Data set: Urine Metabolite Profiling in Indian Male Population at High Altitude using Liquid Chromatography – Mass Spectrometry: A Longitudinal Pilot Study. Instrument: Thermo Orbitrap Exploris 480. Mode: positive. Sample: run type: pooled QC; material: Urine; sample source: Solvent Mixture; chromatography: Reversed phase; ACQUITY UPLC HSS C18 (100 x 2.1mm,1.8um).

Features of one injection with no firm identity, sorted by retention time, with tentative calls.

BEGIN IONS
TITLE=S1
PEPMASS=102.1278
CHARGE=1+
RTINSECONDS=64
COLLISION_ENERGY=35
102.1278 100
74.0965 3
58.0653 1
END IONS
Ion C6H16N+, likely [M+H]+ of C6H15N; structure open. Likely class: Organonitrogen compounds. Confidence 0.91.
Peak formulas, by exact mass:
- 58.0653 C3H8N+ (loss of C3H8)
- 74.0965 C4H12N+ (loss of C2H4)
- 102.1278 C6H16N+ precursor
Structure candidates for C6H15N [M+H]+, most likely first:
- Triethylamine, CCN(CC)CC, p=0.45
- other, p=0.55

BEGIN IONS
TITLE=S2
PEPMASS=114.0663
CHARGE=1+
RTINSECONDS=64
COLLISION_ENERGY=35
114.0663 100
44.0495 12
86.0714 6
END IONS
[M+H]+ of C4H7N3O; a weak lead is Creatinine, CN1CC(=O)NC1=N or something close to it. Confidence 0.59.
Peak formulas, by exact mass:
- 44.0495 C2H6N+ (loss of C2H2N2O)
- 86.0714 C3H8N3+ (loss of CO)
- 114.0663 C4H8N3O+ precursor
Structure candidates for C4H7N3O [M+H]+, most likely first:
- Creatinine, CN1CC(=O)NC1=N, p=0.42
- other, p=0.58

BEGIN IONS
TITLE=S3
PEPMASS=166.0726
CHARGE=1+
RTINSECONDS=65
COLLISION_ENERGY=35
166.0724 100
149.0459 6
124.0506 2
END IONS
Ion C6H8N5O+, likely [M+H]+ of C6H7N5O; structure open. Confidence 0.98.
Peak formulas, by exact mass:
- 124.0506 C5H6N3O+ (loss of CH2N2)
- 149.0459 C6H5N4O+ (loss of NH3)
- 166.0724 C6H8N5O+ precursor
Structure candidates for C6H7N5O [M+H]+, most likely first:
- 7-MeG, Cn1cnc2nc(N)nc(O)c21, p=0.36
- 9-Methylguanine, Cn1cnc2c(O)nc(N)nc21, p=0.12
- other, p=0.52

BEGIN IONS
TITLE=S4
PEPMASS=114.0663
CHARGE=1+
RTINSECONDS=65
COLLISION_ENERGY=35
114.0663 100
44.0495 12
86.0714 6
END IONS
Likely Creatinine, CN1CC(=O)NC1=N (C4H7N3O, [M+H]+). Confidence 0.85.
Peak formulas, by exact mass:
- 44.0495 C2H6N+ (loss of C2H2N2O)
- 86.0714 C3H8N3+ (loss of CO)
- 114.0663 C4H8N3O+ precursor
Structure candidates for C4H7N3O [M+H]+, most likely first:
- Creatinine, CN1CC(=O)NC1=N, p=0.85
- other, p=0.15

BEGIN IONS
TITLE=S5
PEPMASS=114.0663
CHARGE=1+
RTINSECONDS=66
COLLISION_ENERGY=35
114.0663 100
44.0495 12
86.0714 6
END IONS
Likely Creatinine, CN1CC(=O)NC1=N (C4H7N3O, [M+H]+). Confidence 0.85.
Peak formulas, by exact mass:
- 44.0495 C2H6N+ (loss of C2H2N2O)
- 86.0714 C3H8N3+ (loss of CO)
- 114.0663 C4H8N3O+ precursor
Structure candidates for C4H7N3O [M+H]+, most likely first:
- Creatinine, CN1CC(=O)NC1=N, p=0.85
- other, p=0.15

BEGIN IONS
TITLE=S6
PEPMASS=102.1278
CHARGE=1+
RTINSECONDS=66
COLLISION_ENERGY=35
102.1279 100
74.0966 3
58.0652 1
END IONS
Ion C6H16N+, likely [M+H]+ of C6H15N; structure open. Likely class: Organonitrogen compounds. Confidence 0.91.
Peak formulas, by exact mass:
- 58.0652 C3H8N+ (loss of C3H8)
- 74.0966 C4H12N+ (loss of C2H4)
- 102.1279 C6H16N+ precursor
Structure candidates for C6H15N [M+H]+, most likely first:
- Triethylamine, CCN(CC)CC, p=0.45
- other, p=0.55

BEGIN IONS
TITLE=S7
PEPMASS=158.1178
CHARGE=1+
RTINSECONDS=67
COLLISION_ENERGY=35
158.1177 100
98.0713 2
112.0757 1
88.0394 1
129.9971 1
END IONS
Ion C8H16NO2+, likely [M+H]+ of C8H15NO2; structure open.

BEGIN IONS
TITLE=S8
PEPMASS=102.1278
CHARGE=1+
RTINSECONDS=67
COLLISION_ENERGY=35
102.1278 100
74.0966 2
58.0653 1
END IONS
Ion C6H16N+, likely [M+H]+ of C6H15N; structure open. Likely class: Organonitrogen compounds. Confidence 0.91.
Peak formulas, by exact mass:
- 58.0653 C3H8N+ (loss of C3H8)
- 74.0966 C4H12N+ (loss of C2H4)
- 102.1278 C6H16N+ precursor
Structure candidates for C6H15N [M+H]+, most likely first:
- Triethylamine, CCN(CC)CC, p=0.45
- other, p=0.55

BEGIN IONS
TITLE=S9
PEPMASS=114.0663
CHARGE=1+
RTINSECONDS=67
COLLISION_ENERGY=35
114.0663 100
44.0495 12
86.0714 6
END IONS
Likely Creatinine, CN1CC(=O)NC1=N (C4H7N3O, [M+H]+). Confidence 0.85.
Peak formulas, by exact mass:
- 44.0495 C2H6N+ (loss of C2H2N2O)
- 86.0714 C3H8N3+ (loss of CO)
- 114.0663 C4H8N3O+ precursor
Structure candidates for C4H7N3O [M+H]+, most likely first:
- Creatinine, CN1CC(=O)NC1=N, p=0.85
- other, p=0.15

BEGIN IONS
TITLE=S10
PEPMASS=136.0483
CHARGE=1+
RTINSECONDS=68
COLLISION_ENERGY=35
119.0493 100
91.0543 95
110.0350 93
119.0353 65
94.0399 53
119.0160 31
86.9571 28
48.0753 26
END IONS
Composition C4H7N3NaO+; not identified further. This ion alone may not settle the call. Much of the strong signal is not assigned to this ion.

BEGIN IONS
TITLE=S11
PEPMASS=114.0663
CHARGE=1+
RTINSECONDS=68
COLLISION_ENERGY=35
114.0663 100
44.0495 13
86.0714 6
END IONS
Likely Creatinine, CN1CC(=O)NC1=N (C4H7N3O, [M+H]+). Confidence 0.85.
Peak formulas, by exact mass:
- 44.0495 C2H6N+ (loss of C2H2N2O)
- 86.0714 C3H8N3+ (loss of CO)
- 114.0663 C4H8N3O+ precursor
Structure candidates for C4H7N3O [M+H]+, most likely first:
- Creatinine, CN1CC(=O)NC1=N, p=0.85
- other, p=0.15

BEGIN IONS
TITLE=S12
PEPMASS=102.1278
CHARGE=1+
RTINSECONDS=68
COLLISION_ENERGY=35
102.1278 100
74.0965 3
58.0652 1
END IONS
Ion C6H16N+, likely [M+H]+ of C6H15N; structure open. Likely class: Organonitrogen compounds. Confidence 0.91.
Peak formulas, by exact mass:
- 58.0652 C3H8N+ (loss of C3H8)
- 74.0965 C4H12N+ (loss of C2H4)
- 102.1278 C6H16N+ precursor
Structure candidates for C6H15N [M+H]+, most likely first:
- Triethylamine, CCN(CC)CC, p=0.45
- other, p=0.55

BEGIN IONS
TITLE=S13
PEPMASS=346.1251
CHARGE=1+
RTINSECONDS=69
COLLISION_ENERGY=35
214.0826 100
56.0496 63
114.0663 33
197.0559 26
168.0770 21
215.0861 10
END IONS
[M+H]+ of C13H19N3O8; best candidate, uncertain: 3-(3-amino-3-carboxypropyl)uridine, NC(CCn1c(=O)ccn(C2OC(CO)C(O)C2O)c1=O)C(=O)O. Confidence 0.65.
Peak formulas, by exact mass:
- 56.0496 C3H6N+
- 114.0663 C4H8N3O+
- 168.0770 C7H10N3O2+
- 197.0559 C8H9N2O4+
- 214.0826 C8H12N3O4+
Structure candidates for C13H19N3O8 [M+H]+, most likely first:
- 3-(3-amino-3-carboxypropyl)uridine, NC(CCn1c(=O)ccn(C2OC(CO)C(O)C2O)c1=O)C(=O)O, p=0.65
- other, p=0.35

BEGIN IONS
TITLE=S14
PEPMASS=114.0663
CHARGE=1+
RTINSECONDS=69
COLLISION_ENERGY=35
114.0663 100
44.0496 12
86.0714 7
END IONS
Likely Creatinine, CN1CC(=O)NC1=N (C4H7N3O, [M+H]+). Confidence 0.85.
Peak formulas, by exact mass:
- 44.0496 C2H6N+ (loss of C2H2N2O)
- 86.0714 C3H8N3+ (loss of CO)
- 114.0663 C4H8N3O+ precursor
Structure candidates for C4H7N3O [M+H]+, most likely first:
- Creatinine, CN1CC(=O)NC1=N, p=0.85
- other, p=0.15

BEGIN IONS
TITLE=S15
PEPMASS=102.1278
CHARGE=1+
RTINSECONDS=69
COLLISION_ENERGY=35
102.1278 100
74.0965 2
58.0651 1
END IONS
Ion C6H16N+, likely [M+H]+ of C6H15N; structure open. Likely class: Organonitrogen compounds. Confidence 0.91.
Peak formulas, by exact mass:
- 58.0651 C3H8N+ (loss of C3H8)
- 74.0965 C4H12N+ (loss of C2H4)
- 102.1278 C6H16N+ precursor
Structure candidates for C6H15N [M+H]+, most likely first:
- Triethylamine, CCN(CC)CC, p=0.45
- other, p=0.55

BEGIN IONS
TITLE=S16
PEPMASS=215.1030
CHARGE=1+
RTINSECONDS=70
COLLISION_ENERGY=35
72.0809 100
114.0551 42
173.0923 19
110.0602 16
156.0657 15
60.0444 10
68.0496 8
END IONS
Ion C9H15N2O4+, likely [M+H]+ of C9H14N2O4; structure open. Likely class: Carboxylic acids and derivatives. Confidence 0.74. The spectrum may be mixed.
Peak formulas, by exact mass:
- 60.0444 C2H6NO+
- 68.0496 C4H6N+
- 72.0809 C4H10N+
- 110.0602 C6H8NO+
- 114.0551 C5H8NO2+
- 156.0657 C7H10NO3+ (loss of C2H5NO)
- 173.0923 C7H13N2O3+ (loss of C2H2O)

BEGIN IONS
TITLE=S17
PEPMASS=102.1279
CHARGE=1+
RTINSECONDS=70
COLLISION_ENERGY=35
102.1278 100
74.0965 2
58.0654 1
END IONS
Ion C6H16N+, likely [M+H]+ of C6H15N; structure open. Likely class: Organonitrogen compounds. Confidence 0.91.
Peak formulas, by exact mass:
- 58.0654 C3H8N+ (loss of C3H8)
- 74.0965 C4H12N+ (loss of C2H4)
- 102.1278 C6H16N+ precursor
Structure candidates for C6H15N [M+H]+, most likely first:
- Triethylamine, CCN(CC)CC, p=0.45
- other, p=0.55

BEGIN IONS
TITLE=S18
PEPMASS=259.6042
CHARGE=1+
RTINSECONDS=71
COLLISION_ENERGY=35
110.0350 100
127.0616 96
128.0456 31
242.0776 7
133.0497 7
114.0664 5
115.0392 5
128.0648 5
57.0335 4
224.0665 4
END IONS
Unassigned.

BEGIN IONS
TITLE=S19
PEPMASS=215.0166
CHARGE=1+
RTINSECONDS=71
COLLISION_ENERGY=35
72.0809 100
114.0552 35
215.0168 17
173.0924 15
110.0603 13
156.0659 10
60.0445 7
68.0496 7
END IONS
Composition C6H8NaO7+; not identified further. A better scan would help confirm this. Much of the strong signal is not assigned to this ion.

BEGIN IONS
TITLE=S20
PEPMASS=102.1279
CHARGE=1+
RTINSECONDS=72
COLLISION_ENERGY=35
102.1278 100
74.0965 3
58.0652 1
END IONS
Ion C6H16N+, likely [M+H]+ of C6H15N; structure open. Likely class: Organonitrogen compounds. Confidence 0.91.
Peak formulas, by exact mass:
- 58.0652 C3H8N+ (loss of C3H8)
- 74.0965 C4H12N+ (loss of C2H4)
- 102.1278 C6H16N+ precursor
Structure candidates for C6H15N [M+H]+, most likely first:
- Triethylamine, CCN(CC)CC, p=0.45
- other, p=0.55

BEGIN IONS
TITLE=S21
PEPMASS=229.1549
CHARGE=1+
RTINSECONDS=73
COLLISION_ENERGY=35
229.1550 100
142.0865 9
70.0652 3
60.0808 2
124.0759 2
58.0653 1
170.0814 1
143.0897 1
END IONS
Likely Tmap, CC(C(=O)N1CCCC1C(=O)[O-])[N+](C)(C)C (C11H21N2O3, [M]+). Likely class: Carboxylic acids and derivatives. Confidence 0.71.
Peak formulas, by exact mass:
- 58.0653 C3H8N+
- 60.0808 C3H10N+ protonated trimethylamine
- 70.0652 C4H8N+ pyrrolinium (proline/pyrrolidine immonium)
- 124.0759 C7H10NO+
- 142.0865 C7H12NO2+ (loss of C4H9NO)
- 170.0814 C8H12NO3+ (loss of C3H9N)
- 229.1550 C11H21N2O3+ precursor
Structure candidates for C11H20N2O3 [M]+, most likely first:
- Tmap, CC(C(=O)N1CCCC1C(=O)[O-])[N+](C)(C)C, p=0.71
- other, p=0.29

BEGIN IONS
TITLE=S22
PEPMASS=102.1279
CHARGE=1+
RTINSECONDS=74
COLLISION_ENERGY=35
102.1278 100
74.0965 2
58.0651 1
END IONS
Ion C6H16N+, likely [M+H]+ of C6H15N; structure open. Likely class: Organonitrogen compounds. Confidence 0.91.
Peak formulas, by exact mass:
- 58.0651 C3H8N+ (loss of C3H8)
- 74.0965 C4H12N+ (loss of C2H4)
- 102.1278 C6H16N+ precursor
Structure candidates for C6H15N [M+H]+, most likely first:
- Triethylamine, CCN(CC)CC, p=0.45
- other, p=0.55
